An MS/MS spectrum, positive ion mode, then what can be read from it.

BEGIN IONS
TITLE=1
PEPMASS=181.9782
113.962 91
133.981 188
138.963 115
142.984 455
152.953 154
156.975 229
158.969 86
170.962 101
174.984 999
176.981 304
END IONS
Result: Likely inorganic or metal-containing ion. (p = 0.80). Retention 0.9 min.

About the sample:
Sample origin: Mus musculus
Mass spectrometer: impact
Preparation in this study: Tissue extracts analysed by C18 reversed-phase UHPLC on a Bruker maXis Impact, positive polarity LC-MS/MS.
Material: uterus
Method: C18 RP-UHPLC positive maXis Impact
Treatment: GBS colonization
Keywords: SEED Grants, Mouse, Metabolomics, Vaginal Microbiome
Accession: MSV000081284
